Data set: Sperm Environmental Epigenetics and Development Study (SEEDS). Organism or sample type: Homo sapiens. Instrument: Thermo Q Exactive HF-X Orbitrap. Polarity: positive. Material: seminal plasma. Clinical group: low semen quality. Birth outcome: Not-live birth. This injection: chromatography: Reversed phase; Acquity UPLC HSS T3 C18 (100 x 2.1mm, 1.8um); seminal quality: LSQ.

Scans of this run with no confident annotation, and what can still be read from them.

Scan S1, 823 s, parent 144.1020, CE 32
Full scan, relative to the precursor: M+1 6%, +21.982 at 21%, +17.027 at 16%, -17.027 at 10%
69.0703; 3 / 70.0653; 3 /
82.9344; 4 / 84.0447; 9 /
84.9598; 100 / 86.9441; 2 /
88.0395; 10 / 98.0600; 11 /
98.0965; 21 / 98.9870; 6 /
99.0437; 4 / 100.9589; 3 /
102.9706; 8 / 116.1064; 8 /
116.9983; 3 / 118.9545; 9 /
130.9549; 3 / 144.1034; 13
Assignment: Composition C7H14NO2+; not identified further. Much of the strong signal is not assigned to this ion.

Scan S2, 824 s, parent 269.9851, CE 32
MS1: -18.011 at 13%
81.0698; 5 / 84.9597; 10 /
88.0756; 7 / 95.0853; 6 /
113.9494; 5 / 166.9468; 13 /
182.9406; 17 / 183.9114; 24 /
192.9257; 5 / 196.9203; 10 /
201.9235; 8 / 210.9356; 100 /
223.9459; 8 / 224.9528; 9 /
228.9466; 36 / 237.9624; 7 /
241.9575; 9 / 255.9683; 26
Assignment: Reads as inorganic or metal-containing ion.

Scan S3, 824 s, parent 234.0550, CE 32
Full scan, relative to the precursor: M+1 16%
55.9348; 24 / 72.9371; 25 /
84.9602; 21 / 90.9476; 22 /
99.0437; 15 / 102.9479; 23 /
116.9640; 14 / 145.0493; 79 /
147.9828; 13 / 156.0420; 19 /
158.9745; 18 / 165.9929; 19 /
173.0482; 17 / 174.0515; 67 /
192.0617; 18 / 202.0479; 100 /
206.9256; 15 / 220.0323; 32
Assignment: Neutral losses: C5H8 to 165.9929. By mass alone: 99.0437 C5H7O2+.

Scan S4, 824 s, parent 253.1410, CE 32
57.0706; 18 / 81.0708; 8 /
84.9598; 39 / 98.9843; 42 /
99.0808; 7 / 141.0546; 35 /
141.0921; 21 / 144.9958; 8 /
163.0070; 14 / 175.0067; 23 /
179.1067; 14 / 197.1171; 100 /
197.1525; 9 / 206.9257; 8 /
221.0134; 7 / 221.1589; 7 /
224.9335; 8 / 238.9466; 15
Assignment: Best ion formula, uncertain: C12H22NaO4+. This ion alone may not settle the call. The spectrum may be mixed.
Peak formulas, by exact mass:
197.1171 C11H17O3+ (CH5NaO lost)
179.1067 C11H15O2+ (CH7NaO2 lost)
141.0921 C8H13O2+ (C4H9NaO2 lost)
141.0546 C7H9O3+ (C5H13NaO lost)
99.0808 C6H11O+ (C6H11NaO3 lost)
81.0708 C6H9+ (C6H13NaO4 lost)
57.0706 C4H9+ (C8H13NaO4 lost)

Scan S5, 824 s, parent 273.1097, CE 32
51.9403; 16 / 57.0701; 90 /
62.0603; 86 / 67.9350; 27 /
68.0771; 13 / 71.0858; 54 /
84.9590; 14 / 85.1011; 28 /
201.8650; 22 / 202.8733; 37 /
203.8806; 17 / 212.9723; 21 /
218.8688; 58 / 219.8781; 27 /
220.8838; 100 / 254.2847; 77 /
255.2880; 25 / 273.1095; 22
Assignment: Reads as inorganic or metal-containing ion. A better scan would help confirm this. The spectrum may be mixed.

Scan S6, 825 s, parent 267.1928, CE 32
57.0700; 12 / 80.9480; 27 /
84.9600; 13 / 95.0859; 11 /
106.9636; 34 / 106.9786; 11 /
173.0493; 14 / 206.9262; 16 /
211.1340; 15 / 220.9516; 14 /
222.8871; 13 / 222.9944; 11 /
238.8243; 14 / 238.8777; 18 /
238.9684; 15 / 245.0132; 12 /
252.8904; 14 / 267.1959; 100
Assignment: Reads as inorganic or metal-containing ion. The spectrum may be mixed.

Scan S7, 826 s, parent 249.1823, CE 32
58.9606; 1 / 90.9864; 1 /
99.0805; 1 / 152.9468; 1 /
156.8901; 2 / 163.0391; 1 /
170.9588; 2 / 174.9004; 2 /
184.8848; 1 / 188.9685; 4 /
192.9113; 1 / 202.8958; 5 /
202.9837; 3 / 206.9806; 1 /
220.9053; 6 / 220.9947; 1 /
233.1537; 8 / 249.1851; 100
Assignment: Reads as inorganic or metal-containing ion. The spectrum may be mixed.

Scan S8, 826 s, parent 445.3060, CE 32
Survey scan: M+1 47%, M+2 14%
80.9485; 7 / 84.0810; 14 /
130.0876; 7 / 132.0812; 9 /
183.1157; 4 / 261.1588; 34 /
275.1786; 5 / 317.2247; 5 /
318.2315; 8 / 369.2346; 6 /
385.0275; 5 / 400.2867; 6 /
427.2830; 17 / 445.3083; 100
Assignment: Best ion formula, uncertain: C26H41N2O4+. This ion alone may not settle the call.

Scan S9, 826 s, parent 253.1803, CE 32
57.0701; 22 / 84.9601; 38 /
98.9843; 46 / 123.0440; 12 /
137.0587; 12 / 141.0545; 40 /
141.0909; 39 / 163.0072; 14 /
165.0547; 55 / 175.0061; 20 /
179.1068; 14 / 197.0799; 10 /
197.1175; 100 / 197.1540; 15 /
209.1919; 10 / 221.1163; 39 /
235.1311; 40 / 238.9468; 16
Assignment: Best ion formula, uncertain: C15H25O3+. This ion alone may not settle the call. The spectrum may be mixed.

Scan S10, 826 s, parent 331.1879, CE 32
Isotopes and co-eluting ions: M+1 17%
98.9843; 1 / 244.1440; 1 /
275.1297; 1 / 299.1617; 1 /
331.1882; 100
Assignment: Best ion formula, uncertain: C18H28NaO4+.
Peak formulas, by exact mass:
331.1882 precursor
299.1617 C17H24NaO3+ (CH4O lost)
244.1440 C14H21NaO2+•

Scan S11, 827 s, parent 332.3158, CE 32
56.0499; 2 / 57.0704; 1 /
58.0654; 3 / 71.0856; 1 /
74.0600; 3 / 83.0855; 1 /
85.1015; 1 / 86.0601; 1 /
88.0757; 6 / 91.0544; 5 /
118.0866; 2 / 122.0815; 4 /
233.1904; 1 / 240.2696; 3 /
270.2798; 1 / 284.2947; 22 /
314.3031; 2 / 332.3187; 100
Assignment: Ranked ion formulas (unconfirmed): C19H42NO3+ 0.95. Assuming C19H42NO3+: fragment formulas: 284.2947 C18H38NO+, 240.2696 C16H34N+, 122.0815 C4H12NO3+, 118.0866 C5H12NO2+, 91.0544 C7H7+, 88.0757 C4H10NO+, 74.0600 C3H8NO+, 71.0856 C5H11+, 58.0654 C3H8N+, 57.0704 C4H9+, 56.0499 C3H6N+. The spectrum may be mixed.

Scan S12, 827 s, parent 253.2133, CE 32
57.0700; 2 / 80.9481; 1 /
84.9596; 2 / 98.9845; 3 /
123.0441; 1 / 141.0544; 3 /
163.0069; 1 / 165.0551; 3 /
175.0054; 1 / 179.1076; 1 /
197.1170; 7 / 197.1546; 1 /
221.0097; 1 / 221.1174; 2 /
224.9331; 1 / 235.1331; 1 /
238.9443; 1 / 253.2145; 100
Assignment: By mass alone: 57.0700 C4H9+. The spectrum may be mixed.

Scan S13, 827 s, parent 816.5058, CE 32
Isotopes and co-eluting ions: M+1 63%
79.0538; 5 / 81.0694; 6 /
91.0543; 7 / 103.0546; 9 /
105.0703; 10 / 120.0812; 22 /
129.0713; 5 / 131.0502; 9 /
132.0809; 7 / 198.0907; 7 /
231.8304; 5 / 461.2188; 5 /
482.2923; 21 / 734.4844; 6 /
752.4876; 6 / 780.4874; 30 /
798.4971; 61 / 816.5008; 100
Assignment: Neutral losses: H2O to 798.4971, 2 H2O to 780.4874. By mass alone: 132.0809 C9H10N+, 120.0812 C8H10N+, 105.0703 C8H9+, 103.0546 C8H7+, 91.0543 C7H7+, 81.0694 C6H9+, 79.0538 C6H7+.

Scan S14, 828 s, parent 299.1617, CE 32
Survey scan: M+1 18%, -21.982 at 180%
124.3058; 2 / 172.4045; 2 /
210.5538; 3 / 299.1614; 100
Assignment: Composition C17H24NaO3+; not identified further. A better scan would help confirm this.

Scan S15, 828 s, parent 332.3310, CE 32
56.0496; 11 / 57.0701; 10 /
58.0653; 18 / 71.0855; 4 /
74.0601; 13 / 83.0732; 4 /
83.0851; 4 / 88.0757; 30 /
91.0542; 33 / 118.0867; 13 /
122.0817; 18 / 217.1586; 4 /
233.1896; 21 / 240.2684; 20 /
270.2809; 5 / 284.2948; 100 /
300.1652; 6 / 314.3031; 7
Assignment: Composition C23H42N+; not identified further. A better scan would help confirm this. The spectrum may be mixed.

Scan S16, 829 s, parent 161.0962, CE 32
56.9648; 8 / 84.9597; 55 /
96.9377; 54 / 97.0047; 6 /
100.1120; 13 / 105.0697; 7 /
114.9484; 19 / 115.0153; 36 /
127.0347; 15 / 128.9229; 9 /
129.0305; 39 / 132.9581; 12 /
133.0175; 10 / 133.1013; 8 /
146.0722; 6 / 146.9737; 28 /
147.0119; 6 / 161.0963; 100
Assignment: Best ion formula, uncertain: C11H13O+. May be an in-source fragment. Much of the strong signal is not assigned to this ion. The spectrum may be mixed.

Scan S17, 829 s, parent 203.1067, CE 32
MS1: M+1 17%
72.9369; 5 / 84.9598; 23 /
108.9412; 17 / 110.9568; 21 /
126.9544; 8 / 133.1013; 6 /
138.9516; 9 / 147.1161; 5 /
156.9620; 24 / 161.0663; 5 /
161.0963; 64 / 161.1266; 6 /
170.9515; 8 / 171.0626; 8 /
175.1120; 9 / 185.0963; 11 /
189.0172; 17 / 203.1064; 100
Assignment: Best ion formula, uncertain: C13H15O2+.

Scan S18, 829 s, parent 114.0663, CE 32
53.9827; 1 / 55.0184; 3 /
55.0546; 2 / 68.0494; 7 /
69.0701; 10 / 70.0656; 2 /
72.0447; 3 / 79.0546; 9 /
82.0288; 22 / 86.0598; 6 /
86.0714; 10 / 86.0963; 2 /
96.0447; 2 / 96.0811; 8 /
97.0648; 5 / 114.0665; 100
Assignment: Composition C4H8N3O+; not identified further. The spectrum may be mixed.

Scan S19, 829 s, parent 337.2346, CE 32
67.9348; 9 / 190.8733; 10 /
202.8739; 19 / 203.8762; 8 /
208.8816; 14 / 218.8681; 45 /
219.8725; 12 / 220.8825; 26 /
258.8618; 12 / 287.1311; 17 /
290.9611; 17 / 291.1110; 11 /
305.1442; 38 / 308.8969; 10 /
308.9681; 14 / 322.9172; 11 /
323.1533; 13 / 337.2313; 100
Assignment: Best ion formula, uncertain: C18H34NaO4+. This ion alone may not settle the call. The spectrum may be mixed.

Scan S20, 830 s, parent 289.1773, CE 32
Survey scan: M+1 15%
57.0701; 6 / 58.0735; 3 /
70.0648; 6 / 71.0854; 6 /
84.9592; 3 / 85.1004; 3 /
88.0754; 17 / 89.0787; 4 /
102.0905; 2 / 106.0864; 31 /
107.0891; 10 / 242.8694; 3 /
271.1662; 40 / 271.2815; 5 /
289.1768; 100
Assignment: Neutral losses: H2O to 271.1662. By mass alone: 106.0864 C4H12NO2+, 88.0754 C4H10NO+, 71.0854 C5H11+, 70.0648 C4H8N+, 57.0701 C4H9+.

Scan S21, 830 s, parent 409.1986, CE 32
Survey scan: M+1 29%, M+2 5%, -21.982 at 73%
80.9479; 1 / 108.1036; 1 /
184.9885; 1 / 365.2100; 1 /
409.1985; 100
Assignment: Best ion formula, uncertain: C23H30NaO5+.

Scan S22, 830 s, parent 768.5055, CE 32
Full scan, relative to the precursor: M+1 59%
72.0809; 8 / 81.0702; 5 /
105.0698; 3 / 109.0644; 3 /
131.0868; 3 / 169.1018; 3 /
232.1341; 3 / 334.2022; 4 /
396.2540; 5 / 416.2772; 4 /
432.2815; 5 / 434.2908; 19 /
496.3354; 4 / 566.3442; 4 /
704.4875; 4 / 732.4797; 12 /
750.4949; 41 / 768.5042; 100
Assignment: Neutral losses: H2O to 750.4949. By mass alone: 169.1018 C13H13+, 105.0698 C8H9+, 81.0702 C6H9+, 72.0809 C4H10N+.

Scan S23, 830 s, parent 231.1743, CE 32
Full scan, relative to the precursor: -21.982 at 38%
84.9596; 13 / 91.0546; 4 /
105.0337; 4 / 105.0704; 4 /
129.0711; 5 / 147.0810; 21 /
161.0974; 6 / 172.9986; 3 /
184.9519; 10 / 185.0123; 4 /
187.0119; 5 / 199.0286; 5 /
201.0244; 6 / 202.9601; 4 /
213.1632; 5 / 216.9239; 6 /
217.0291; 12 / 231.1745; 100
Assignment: Composition C16H23O+; not identified further. A better scan would help confirm this.

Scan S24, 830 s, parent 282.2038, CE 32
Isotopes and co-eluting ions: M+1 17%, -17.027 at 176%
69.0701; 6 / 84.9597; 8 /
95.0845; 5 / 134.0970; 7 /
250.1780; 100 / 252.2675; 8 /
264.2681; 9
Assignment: Neutral losses: CH4O to 250.1780. By mass alone: 69.0701 C5H9+.

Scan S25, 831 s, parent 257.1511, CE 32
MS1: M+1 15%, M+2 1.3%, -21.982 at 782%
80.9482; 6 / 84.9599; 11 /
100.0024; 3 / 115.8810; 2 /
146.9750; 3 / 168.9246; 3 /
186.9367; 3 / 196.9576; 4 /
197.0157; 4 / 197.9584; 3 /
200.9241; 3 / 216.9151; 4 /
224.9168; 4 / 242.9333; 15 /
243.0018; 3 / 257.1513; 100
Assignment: Composition C15H22NaO2+; not identified further. This ion alone may not settle the call.
